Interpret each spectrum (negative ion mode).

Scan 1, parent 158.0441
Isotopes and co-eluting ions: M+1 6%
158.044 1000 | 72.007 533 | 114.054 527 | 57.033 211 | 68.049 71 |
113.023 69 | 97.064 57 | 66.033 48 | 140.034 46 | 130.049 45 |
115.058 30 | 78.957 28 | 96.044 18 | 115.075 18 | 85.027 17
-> Neutral losses: CO2 to 114.054, CH3NO to 113.023. It comes off at 1.0 min. Energy setting: 30.

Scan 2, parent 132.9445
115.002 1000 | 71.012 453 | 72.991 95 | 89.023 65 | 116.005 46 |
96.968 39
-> Reads as inorganic or metal-containing ion. This scan alone may not settle the call. The spectrum may be mixed. It comes off at 1.0 min. Energy setting: 30.

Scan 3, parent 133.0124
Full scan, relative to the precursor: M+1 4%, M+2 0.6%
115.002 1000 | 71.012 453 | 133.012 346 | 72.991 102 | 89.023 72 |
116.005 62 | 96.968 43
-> Neutral losses: H2O to 115.002, C2H4O2 to 72.991. It comes off at 1.0 min. Energy setting: 30.

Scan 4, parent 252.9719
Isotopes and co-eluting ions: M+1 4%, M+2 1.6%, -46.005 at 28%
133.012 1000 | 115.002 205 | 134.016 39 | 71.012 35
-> Ion formula C4H7NaO9P-; adduct and structure open. This ion alone may not settle the call. It comes off at 1.0 min. Energy setting: 30.

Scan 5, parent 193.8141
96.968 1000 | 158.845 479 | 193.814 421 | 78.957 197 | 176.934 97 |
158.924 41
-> Reads as inorganic or metal-containing ion. It comes off at 1.1 min. Energy setting: 30.

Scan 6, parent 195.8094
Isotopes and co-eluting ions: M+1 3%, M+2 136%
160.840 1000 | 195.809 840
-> Reads as inorganic or metal-containing ion. It comes off at 1.1 min. Energy setting: 30.

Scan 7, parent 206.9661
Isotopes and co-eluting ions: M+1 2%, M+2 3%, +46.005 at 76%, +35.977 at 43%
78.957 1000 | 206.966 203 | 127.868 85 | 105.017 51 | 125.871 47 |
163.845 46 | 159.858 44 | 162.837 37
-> Reads as inorganic or metal-containing ion. It comes off at 1.1 min. Energy setting: 30.

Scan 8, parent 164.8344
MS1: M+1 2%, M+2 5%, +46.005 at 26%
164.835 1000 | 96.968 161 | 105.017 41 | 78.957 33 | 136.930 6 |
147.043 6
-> Reads as inorganic or metal-containing ion. It comes off at 1.1 min. Energy setting: 30.

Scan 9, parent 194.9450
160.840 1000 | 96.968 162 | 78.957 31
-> Reads as inorganic or metal-containing ion. It comes off at 1.1 min. Energy setting: 30.

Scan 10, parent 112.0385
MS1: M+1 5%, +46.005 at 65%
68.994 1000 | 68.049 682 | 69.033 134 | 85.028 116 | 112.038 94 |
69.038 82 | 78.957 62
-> Neutral losses: HCN to 85.028, HNCO to 69.033, CO2 to 68.049. It comes off at 1.1 min. Energy setting: 30.

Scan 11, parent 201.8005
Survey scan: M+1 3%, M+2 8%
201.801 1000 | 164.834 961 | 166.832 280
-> Reads as inorganic or metal-containing ion. It comes off at 1.1 min. Energy setting: 30.

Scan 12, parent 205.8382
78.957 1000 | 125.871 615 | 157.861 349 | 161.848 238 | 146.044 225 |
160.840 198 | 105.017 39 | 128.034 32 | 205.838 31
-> Reads as inorganic or metal-containing ion. It comes off at 1.2 min. Energy setting: 30.

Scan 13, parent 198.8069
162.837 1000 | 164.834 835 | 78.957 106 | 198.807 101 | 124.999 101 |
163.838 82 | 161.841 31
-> Reads as inorganic or metal-containing ion. The spectrum may be mixed. It comes off at 1.2 min. Energy setting: 30.

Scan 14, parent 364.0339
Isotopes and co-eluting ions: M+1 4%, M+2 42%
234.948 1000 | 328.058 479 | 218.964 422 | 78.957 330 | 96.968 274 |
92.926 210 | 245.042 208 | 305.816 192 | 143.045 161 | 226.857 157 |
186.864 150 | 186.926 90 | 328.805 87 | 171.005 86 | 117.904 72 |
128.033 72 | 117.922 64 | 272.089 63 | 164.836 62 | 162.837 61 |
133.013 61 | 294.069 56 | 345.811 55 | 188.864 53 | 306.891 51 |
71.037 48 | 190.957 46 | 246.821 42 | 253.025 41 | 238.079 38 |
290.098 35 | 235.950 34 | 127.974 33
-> Reads as inorganic or metal-containing ion. It comes off at 1.3 min. Energy setting: 30.

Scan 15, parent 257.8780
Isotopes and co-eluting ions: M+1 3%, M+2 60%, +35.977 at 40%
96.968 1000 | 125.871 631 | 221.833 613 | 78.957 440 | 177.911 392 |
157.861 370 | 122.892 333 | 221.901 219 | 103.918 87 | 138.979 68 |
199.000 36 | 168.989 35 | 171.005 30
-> Reads as inorganic or metal-containing ion. It comes off at 1.3 min. Energy setting: 30.

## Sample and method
Organism or sample type: Homo sapiens
Sample: genotype: SIRT3 knockdown (shSIRT3); strain: RKO; material: colorectal cancer cells; method: negative mode, HSS T3 reversed phase; time: 72 h pyruvate deprivation; treatment: nicotinamide 10 mM for 6 h, then pyruvate deprivation
Project: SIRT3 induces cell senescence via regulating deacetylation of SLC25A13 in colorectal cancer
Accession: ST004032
